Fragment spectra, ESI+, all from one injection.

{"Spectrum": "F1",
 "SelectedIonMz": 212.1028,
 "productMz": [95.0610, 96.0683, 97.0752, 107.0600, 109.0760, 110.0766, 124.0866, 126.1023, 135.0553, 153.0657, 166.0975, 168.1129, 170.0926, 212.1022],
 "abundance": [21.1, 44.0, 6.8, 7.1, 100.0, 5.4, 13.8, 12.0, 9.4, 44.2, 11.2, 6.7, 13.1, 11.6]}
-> [M+H]+ of C9H13N3O3, probably N-Acetyl-3-methylhistidine, CC(=O)NC(Cc1cncn1C)C(=O)O. RT 0.2 min.
Peak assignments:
  212.1022: precursor
  170.0926: C7H12N3O2+ (C2H2O lost)
  168.1129: C8H14N3O+ (CO2 lost)
  166.0975: C8H12N3O+ (CH2O2 lost)
  153.0657: C7H9N2O2+ (C2H5NO lost)
  135.0553: C7H7N2O+ (C2H7NO2 lost)
  126.1023: C6H12N3+ (C3H2O3 lost)
  124.0866: C6H10N3+ (C3H4O3 lost)
  109.0760: C6H9N2+ (C3H5NO3 lost)
  107.0600: C6H7N2+ (C3H7NO3 lost)
  97.0752: C5H9N2+ (C4H5NO3 lost)
  95.0610: C5H7N2+ (C4H7NO3 lost)
Candidates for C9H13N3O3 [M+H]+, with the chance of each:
  N-Acetyl-3-methylhistidine, CC(=O)NC(Cc1cncn1C)C(=O)O: 78%
  N-Acetyl-1-methyl-histidine, CC(=O)NC(Cc1cn(C)cn1)C(=O)O: 3%
  not listed: 19%

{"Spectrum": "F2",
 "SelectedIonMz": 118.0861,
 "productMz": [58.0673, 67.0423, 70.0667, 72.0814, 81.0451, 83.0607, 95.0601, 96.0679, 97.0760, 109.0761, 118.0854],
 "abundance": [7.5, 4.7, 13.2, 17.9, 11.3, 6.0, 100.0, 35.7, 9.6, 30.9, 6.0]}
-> Best ion formula, uncertain: C5H12NO2+. This scan alone may not settle the call. Much of the strong signal is not assigned to this ion. RT 0.3 min.

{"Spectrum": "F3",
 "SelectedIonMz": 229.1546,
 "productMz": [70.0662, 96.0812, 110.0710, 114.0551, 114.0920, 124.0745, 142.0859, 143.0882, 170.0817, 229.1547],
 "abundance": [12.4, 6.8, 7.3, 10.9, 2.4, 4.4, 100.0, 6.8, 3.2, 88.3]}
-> [M]+ of C11H21N2O3; best candidate, uncertain: Tmap, CC(C(=O)N1CCCC1C(=O)[O-])[N+](C)(C)C. RT 0.4 min.
Peak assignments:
  229.1547: precursor
  142.0859: C7H12NO2+ (C4H9NO lost)
  114.0551: C5H8NO2+ (C6H13NO lost)
  96.0812: C6H10N+ (C5H11NO3 lost)
Candidates, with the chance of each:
  Tmap, CC(C(=O)N1CCCC1C(=O)[O-])[N+](C)(C)C as [M]+: 68%
  C[N+](C)(C)CCC(=O)N1CCCC1C(=O)O as [M]+ (in silico): 3%
  not listed: 29%

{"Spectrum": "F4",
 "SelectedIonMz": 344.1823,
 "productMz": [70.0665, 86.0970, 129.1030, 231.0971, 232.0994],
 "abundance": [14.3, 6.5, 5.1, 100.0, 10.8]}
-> Ion C15H26N3O6+, likely [M+H]+ of C15H25N3O6; structure open. RT 0.9 min.
Peak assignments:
  231.0971: C9H15N2O5+ (C6H11NO lost)
  129.1030: C6H13N2O+
  86.0970: C5H12N+
Candidates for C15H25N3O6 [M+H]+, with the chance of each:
  Ile-Pro-Asp, CCC(C)C(N)C(=O)N1CCCC1C(=O)NC(CC(=O)O)C(=O)O: 30%
  Ile-Asp-Pro, CCC(C)C(N)C(=O)NC(CC(=O)O)C(=O)N1CCCC1C(=O)O: 8%
  Leu-Pro-Asp, CC(C)CC(N)C(=O)N1CCCC1C(=O)NC(CC(=O)O)C(=O)O: 5%
  Leu-Asp-Pro, CC(C)CC(N)C(=O)NC(CC(=O)O)C(=O)N1CCCC1C(=O)O: 4%
  not listed: 53%

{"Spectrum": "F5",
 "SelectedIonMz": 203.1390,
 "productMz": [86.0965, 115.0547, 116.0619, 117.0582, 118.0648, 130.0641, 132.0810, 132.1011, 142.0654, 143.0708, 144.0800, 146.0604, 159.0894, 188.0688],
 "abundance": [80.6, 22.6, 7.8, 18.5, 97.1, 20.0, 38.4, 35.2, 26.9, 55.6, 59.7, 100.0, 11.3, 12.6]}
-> Composition C9H19N2O3+; not identified further. Class: Carboxylic acids and derivatives. RT 0.9 min.
Peak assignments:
  143.0708: C7H11O3+ (C2H8N2 lost)
  132.1011: C6H14NO2+ (C3H5NO lost)
  132.0810: C9H10N+ (H9NO3 lost)
  118.0648: C8H8N+ (CH11NO3 lost)
  117.0582: C8H7N+•
  86.0965: C5H12N+ (C4H7NO3 lost)

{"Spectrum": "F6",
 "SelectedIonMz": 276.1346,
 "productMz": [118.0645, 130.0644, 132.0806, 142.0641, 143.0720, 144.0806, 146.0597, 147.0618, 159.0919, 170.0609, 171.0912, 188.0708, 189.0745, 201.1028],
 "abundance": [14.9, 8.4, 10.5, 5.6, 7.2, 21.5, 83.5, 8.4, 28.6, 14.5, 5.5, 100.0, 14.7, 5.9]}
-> [M+H]+ of C14H17N3O3; probably Alanyl-tryptophan, CC(N)C(=O)NC(Cc1c[nH]c2ccccc12)C(=O)O or a near isomer. Class: Carboxylic acids and derivatives. RT 2.0 min.
Peak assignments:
  201.1028: C12H13N2O+ (C2H5NO2 lost)
  188.0708: C11H10NO2+ (C3H8N2O lost)
  171.0912: C11H11N2+ (C3H7NO3 lost)
  170.0609: C11H8NO+ (C3H10N2O2 lost)
  159.0919: C10H11N2+ (C4H7NO3 lost)
  146.0597: C9H8NO+ (C5H10N2O2 lost)
  144.0806: C10H10N+ (C4H8N2O3 lost)
  142.0641: C10H8N+ (C4H10N2O3 lost)
  132.0806: C9H10N+ (C5H8N2O3 lost)
  130.0644: C9H8N+ (C5H10N2O3 lost)
  118.0645: C8H8N+ (C6H10N2O3 lost)
Candidates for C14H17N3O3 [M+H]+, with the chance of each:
  Alanyl-tryptophan, CC(N)C(=O)NC(Cc1c[nH]c2ccccc12)C(=O)O: 71%
  not listed: 29%

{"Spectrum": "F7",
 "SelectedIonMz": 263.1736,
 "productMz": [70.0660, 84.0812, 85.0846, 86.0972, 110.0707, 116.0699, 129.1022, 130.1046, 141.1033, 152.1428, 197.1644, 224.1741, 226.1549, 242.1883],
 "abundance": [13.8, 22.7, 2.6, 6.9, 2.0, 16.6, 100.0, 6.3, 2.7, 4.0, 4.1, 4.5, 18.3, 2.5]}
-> Fragments with one fitting formula: 129.1022 C6H13N2O+, 116.0699 C5H10NO2+, 86.0972 C5H12N+, 84.0812 C5H10N+. Possible markers: 84.0812 (lysine or pipecolate immonium). RT 3.1 min.

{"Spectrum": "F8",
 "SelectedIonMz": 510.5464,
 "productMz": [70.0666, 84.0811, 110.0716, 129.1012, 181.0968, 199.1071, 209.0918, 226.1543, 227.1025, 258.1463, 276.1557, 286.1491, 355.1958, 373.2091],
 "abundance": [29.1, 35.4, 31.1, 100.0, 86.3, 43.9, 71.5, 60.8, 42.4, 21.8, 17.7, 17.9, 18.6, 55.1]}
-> Fragments with one fitting formula: 84.0811 C5H10N+. Possible markers: 84.0811 (lysine or pipecolate immonium). RT 3.3 min.

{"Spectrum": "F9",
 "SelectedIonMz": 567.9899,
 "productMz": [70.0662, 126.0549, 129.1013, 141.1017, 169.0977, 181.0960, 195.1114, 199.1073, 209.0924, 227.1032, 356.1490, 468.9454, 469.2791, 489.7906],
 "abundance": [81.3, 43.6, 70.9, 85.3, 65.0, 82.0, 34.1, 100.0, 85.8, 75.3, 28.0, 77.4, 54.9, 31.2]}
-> Fragments with one fitting formula: 126.0549 C6H8NO2+. RT 3.4 min.

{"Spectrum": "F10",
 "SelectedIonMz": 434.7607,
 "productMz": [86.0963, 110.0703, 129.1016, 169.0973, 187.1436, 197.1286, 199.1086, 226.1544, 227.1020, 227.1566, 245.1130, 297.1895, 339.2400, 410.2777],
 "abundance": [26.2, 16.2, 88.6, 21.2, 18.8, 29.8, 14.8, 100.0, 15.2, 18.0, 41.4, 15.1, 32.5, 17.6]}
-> Fragments with one fitting formula: 169.0973 C8H13N2O2+, 86.0963 C5H12N+. Possible markers: 86.0963 (leucine or isoleucine immonium). RT 3.6 min.

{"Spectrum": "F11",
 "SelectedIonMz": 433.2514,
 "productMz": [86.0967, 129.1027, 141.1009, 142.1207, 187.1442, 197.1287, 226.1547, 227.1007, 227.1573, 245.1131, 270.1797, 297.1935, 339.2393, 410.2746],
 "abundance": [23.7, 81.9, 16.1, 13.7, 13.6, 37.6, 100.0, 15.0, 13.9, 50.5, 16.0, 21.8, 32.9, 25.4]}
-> Fragments with one fitting formula: 129.1027 C6H13N2O+, 86.0967 C5H12N+. Possible markers: 86.0967 (leucine or isoleucine immonium). RT 3.6 min.

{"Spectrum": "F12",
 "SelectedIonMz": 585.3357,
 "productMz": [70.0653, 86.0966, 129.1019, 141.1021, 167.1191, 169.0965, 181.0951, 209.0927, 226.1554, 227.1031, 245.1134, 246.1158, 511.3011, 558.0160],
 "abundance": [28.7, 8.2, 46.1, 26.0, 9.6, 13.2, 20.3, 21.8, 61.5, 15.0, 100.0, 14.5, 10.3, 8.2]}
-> Fragments with one fitting formula: 141.1021 C7H13N2O+, 86.0966 C5H12N+, 70.0653 C4H8N+. Possible markers: 70.0653 (proline immonium). RT 3.7 min.

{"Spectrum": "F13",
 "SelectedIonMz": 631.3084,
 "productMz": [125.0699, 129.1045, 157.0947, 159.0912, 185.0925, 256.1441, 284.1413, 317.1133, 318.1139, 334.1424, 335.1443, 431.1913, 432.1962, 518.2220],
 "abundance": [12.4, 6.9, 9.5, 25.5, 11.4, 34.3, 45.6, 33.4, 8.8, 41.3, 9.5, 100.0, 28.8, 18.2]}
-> Best ion formula, uncertain: C30H43N6O9+. This scan alone may not settle the call. RT 3.7 min.
Peak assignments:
  518.2220: C24H32N5O8+ (C6H11NO lost)
  431.1913: C21H27N4O6+
  284.1413: C18H20O3+•
  256.1441: C15H18N3O+
  185.0925: C8H13N2O3+
  159.0912: C10H11N2+
Candidates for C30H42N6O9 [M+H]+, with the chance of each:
  CC(C)C(NC(=O)C(CC(=O)O)NC(=O)C1CCCN1C(=O)C1CCCN1C(=O)C(N)Cc1ccccc1)C(=O)NCC(=O)O (in silico): 14%
  not listed: 86%

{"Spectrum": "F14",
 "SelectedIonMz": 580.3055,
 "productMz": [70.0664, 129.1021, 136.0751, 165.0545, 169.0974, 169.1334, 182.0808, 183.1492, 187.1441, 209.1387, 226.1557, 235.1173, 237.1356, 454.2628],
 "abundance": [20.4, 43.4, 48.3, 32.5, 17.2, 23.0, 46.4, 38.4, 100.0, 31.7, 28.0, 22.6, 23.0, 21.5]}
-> Candidate ion formulas, none certain: C29H46N3O7S+ (89% of fragment height). Fragments with one fitting formula: 169.0974 C8H13N2O2+, 129.1021 C6H13N2O+. RT 3.7 min.

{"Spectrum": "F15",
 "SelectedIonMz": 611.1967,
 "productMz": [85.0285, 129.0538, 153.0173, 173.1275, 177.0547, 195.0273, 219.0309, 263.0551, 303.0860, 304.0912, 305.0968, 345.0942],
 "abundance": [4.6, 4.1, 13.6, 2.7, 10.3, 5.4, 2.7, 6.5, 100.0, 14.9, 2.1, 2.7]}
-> [M+H]+ of C28H34O15; a weak lead is Hesperidin, COc1ccc(C2CC(=O)c3c(O)cc(OC4OC(COC5OC(C)C(O)C(O)C5O)C(O)C(O)C4O)cc3O2)cc1O or something close to it. Class: Flavonoids. RT 4.0 min.
Peak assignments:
  303.0860: C16H15O6+
  263.0551: C13H11O6+
  177.0547: C10H9O3+
  153.0173: C7H5O4+
  129.0538: C6H9O3+
  85.0285: C4H5O2+
Candidates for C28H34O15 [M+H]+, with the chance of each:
  Hesperidin, COc1ccc(C2CC(=O)c3c(O)cc(OC4OC(COC5OC(C)C(O)C(O)C5O)C(O)C(O)C4O)cc3O2)cc1O: 52%
  Neohesperidin, COc1ccc(C2CC(=O)c3c(O)cc(OC4OC(CO)C(O)C(O)C4OC4OC(C)C(O)C(O)C4O)cc3O2)cc1O: 15%
  not listed: 33%

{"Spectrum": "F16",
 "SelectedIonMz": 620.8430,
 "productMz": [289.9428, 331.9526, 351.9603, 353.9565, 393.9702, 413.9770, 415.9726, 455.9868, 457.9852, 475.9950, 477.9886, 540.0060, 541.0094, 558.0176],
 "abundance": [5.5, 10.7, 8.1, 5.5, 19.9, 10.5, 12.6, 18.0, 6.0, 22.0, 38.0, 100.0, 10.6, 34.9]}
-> Reads as inorganic or metal-containing ion. RT 4.2 min.

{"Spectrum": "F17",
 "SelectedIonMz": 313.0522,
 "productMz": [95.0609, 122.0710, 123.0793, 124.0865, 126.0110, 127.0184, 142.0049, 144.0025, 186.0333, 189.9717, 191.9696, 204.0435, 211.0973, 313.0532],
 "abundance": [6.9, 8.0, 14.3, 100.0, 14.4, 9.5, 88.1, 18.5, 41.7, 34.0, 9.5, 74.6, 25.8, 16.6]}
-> [M+H]+ of C12H13ClN4O2S; best candidate, uncertain: Cc1cc(C)nc(NS(=O)(=O)c2ccc(N)c(Cl)c2)n1. Class: Benzene and substituted derivatives. RT 4.2 min.
Peak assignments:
  313.0532: precursor
  211.0973: C12H11N4+ (H3ClO2S lost)
  189.9717: C6H5ClNO2S+ (C6H9N3 lost)
  186.0333: C6H8N3O2S+ (C6H6ClN lost)
  142.0049: C6H5ClNO+ (C6H9N3OS lost)
  126.0110: C6H5ClN+ (C6H9N3O2S lost)
  124.0865: C6H10N3+ (C6H4ClNO2S lost)
  123.0793: C6H9N3+•
  122.0710: C6H8N3+ (C6H6ClNO2S lost)
  95.0609: C5H7N2+
Candidates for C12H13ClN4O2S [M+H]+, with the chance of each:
  Cc1cc(C)nc(NS(=O)(=O)c2ccc(N)c(Cl)c2)n1: 65%
  Cc1cc(C)nc(NS(=O)(=O)c2ccc(N)cc2Cl)n1: 5%
  not listed: 30%

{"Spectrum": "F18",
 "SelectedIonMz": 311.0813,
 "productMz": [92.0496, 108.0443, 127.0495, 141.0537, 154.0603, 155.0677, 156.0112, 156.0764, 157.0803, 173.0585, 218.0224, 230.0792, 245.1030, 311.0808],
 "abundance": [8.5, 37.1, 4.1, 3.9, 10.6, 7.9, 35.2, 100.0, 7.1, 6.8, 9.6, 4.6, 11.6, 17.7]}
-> [M+H]+ of C12H14N4O4S, probably Sulfadimethoxine, COc1cc(NS(=O)(=O)c2ccc(N)cc2)nc(OC)n1. RT 4.3 min.
Peak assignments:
  311.0808: precursor
  245.1030: C12H13N4O2+ (H2O2S lost)
  218.0224: C6H8N3O4S+ (C6H7N lost)
  156.0764: C6H10N3O2+ (C6H5NO2S lost)
  156.0112: C6H6NO2S+ (C6H9N3O2 lost)
  154.0603: C6H8N3O2+ (C6H7NO2S lost)
  127.0495: C5H7N2O2+ (C7H8N2O2S lost)
  108.0443: C6H6NO+
  92.0496: C6H6N+
Candidates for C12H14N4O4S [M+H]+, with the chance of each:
  Sulfadimethoxine, COc1cc(NS(=O)(=O)c2ccc(N)cc2)nc(OC)n1: 79%
  sulphamoprine, COc1cc(OC)nc(NS(=O)(=O)c2ccc(N)cc2)n1: 9%
  Sulfadoxine, COc1ncnc(NS(=O)(=O)c2ccc(N)cc2)c1OC: 5%
  not listed: 7%

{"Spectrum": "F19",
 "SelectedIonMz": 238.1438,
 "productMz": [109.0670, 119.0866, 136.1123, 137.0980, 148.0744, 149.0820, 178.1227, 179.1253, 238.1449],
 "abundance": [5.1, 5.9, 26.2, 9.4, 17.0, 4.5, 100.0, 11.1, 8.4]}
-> Ion C13H20NO3+, likely [M+H]+ of C13H19NO3; structure open. This scan alone may not settle the call. RT 5.4 min.
Peak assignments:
  238.1449: precursor
  178.1227: C11H16NO+ (C2H4O2 lost)
  136.1123: C9H14N+ (C4H6O3 lost)

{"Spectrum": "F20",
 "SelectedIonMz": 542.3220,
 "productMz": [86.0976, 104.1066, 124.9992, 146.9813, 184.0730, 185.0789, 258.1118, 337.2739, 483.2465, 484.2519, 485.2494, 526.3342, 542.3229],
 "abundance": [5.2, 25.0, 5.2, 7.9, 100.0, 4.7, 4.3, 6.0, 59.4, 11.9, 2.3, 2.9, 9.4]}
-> Best ion formula, uncertain: C26H50NNaO7P+. Class: Glycerophospholipids. RT 6.8 min.
Peak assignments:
  542.3229: precursor
  483.2465: C23H41NaO7P+ (C3H9N lost)
  337.2739: C21H37O3+
  258.1118: C15H16NO3+
  146.9813: C2H5NaO4P+
  104.1066: C5H14NO+

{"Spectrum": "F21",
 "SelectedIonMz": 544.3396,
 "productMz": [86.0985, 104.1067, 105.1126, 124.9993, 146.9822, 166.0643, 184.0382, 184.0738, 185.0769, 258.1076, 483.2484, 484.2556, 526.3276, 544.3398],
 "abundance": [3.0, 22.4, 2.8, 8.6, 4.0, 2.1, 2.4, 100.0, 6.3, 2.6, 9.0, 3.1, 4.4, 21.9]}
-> Likely the lipid LPC 20:4 (C28H50NO7P, [M+H]+). RT 6.8 min.
Peak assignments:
  544.3398: precursor
  526.3276: C28H49NO6P+ (H2O lost)
  184.0738: C5H15NO4P+
  124.9993: C2H6O4P+
  104.1067: C5H14NO+

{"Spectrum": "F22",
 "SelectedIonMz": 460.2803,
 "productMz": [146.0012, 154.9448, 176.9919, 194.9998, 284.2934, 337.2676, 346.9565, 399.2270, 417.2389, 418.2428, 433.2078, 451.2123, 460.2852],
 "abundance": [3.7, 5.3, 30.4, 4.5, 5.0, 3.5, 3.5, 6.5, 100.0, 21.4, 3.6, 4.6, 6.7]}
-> A weak lead: LPE O-16:1, C21H44NO6P, [M+Na]+. RT 7.1 min.
Peak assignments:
  417.2389: C19H39NaO6P+ (C2H5N lost)
  399.2270: C19H37NaO5P+ (C2H7NO lost)
  284.2934: C18H38NO+ (C3H6NaO5P lost)
  176.9919: C3H7NaO5P+

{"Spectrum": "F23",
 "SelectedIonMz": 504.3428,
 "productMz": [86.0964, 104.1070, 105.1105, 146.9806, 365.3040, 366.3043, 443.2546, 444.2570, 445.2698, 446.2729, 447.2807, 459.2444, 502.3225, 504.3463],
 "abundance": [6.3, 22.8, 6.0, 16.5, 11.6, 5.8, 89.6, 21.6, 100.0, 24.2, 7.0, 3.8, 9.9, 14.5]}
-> A weak lead: LPC O-16:0, C24H52NO6P, [M+Na]+. RT 7.2 min.

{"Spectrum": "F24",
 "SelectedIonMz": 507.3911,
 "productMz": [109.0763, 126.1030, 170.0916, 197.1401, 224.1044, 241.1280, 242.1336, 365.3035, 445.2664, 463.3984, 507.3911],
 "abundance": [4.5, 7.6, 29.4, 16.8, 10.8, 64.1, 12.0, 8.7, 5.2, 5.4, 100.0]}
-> Composition C28H51N4O4+; not identified further. RT 7.3 min.

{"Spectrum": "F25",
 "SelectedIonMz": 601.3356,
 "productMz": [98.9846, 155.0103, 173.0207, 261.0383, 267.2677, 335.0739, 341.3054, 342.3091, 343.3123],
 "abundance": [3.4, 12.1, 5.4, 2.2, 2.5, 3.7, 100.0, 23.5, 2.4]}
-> Likely the lipid LPI 18:0 (C27H53O12P, [M+H]+). RT 7.3 min.
Peak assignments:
  341.3054: C21H41O3+
  173.0207: C3H10O6P+
  155.0103: C3H8O5P+

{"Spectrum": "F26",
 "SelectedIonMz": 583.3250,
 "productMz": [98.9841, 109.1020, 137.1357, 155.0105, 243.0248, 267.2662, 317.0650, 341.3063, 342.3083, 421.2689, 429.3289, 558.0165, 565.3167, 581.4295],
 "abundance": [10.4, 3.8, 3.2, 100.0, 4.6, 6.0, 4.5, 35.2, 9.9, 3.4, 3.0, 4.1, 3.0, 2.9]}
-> Likely the lipid LPI 18:0 (C27H53O12P, [M+H-H2O]+). This scan alone may not settle the call. RT 7.4 min.
Peak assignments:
  341.3063: C21H41O3+
  155.0105: C3H8O5P+
  98.9841: H4O4P+

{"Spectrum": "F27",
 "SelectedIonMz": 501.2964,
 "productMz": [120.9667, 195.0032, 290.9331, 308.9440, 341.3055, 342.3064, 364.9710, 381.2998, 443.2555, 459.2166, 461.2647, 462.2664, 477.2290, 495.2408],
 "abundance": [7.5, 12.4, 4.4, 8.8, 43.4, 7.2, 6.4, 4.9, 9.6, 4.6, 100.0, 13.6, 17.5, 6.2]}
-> Best ion formula, uncertain: C24H47NaO7P+. This ion alone may not settle the call. RT 7.6 min.
Peak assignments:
  381.2998: C23H41O4+ (CH6NaO3P lost)
  341.3055: C21H41O3+ (C3H6NaO4P lost)
  195.0032: C3H9NaO6P+

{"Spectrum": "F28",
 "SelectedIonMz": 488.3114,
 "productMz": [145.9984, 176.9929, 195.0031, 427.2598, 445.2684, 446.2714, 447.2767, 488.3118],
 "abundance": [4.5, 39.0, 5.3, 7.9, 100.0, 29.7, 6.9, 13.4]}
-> Likely the lipid LPE O-18:1 (C23H48NO6P, [M+Na]+). RT 7.8 min.
Peak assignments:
  488.3118: precursor
  445.2684: C21H43NaO6P+ (C2H5N lost)
  427.2598: C21H41NaO5P+ (C2H7NO lost)
  195.0031: C3H9NaO6P+
  176.9929: C3H7NaO5P+
  145.9984: C2H6NNaO3P+

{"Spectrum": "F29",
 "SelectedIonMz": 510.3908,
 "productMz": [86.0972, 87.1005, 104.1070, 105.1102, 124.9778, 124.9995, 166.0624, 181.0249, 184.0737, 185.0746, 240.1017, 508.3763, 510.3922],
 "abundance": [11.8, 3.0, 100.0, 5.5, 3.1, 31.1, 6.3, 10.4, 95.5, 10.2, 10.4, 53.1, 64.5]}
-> Ion C26H57NO6P+, likely [M+H]+ of C26H56NO6P; structure open. Class: Glycerophospholipids. RT 7.8 min.
Peak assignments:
  510.3922: precursor
  184.0737: C5H15NO4P+
  166.0624: C5H13NO3P+
  124.9995: C2H6O4P+
  104.1070: C5H14NO+
  86.0972: C5H12N+

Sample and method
Source given for the study: food metagenome
MS platform: maXis
Material: food and beverage
Extract: ethanol
Method: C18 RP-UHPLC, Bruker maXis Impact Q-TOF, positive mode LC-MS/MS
Title: Global Foodomics dataset 3500
